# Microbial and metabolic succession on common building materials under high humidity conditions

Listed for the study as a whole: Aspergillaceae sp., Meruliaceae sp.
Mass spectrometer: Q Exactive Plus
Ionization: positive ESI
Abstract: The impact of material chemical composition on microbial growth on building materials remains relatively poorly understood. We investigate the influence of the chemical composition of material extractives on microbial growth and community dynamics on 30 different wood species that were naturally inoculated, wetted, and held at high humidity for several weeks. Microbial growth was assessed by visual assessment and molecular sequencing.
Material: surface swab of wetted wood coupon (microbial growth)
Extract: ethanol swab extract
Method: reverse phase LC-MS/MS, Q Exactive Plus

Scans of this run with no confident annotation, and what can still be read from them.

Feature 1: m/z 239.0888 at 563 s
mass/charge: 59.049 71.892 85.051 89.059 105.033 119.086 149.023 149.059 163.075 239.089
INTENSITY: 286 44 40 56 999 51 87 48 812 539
annotation: [C3H7O+ (C7H9NaO4 lost)] - - [C4H9O2+ (C6H7NaO3 lost)] [C7H5O+ (C3H11NaO4 lost)] [C9H11+ (CH5NaO5 lost)] - [C9H9O2+ (CH7NaO3 lost)] [C10H11O2+ (H5NaO3 lost)] [C10H16NaO5+ precursor]
Which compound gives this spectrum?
Tentatively Lactone G (AA-DEG), O=C1CCCCC(=O)OCCOCCO1 (C10H16O5, [M+Na]+). This ion alone may not settle the call.

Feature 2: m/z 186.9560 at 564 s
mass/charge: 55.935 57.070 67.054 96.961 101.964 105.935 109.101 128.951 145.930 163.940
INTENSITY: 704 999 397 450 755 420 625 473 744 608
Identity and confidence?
Reads as inorganic or metal-containing ion. This scan alone may not settle the call.

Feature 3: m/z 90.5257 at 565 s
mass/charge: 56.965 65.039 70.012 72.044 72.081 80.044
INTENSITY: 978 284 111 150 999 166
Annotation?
No confident match or formula.

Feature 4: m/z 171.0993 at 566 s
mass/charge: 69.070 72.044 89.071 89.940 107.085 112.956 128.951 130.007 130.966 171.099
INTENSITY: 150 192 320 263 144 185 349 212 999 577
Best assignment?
Ion formula C7H16NaO3+; adduct and structure open. This ion alone may not settle the call. Much of the strong signal is not assigned to this ion.

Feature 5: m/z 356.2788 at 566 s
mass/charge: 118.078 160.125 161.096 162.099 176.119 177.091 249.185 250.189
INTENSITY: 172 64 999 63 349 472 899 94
annotation: [C9H10+•] - [C11H13O+ (C9H25NO3 lost)] - [C12H16O+•] [C11H13O2+ (C9H25NO2 lost)] - -
What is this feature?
Tentatively 1,4-bis(2-tert-butylperoxypropan-2-yl)benzene, CC(C)(C)OOC(C)(C)c1ccc(C(C)(C)OOC(C)(C)C)cc1 (C20H34O4, [M+NH4]+).
Chance of each structure for C20H34O4 [M+NH4]+: 1,4-bis(2-tert-butylperoxypropan-2-yl)benzene, CC(C)(C)OOC(C)(C)c1ccc(C(C)(C)OOC(C)(C)C)cc1, p=0.57; something else, p=0.43

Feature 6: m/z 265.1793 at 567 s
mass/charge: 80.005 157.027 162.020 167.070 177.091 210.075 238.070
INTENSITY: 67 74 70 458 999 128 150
annotation: - - - [C9H11O3+ (C7H14 lost)] [C11H13O2+ (C5H12O lost)] - -
Identity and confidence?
Tentative composition C16H25O3+.

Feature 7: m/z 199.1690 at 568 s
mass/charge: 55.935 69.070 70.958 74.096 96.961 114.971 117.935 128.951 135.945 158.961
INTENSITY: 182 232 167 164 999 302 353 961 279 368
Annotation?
Tentative composition C12H23O2+. Much of the strong signal is not assigned to this ion.

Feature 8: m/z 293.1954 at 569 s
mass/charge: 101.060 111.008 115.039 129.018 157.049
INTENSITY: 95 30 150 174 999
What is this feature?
Low-mass fragments fit 101.060 C5H9O2+.
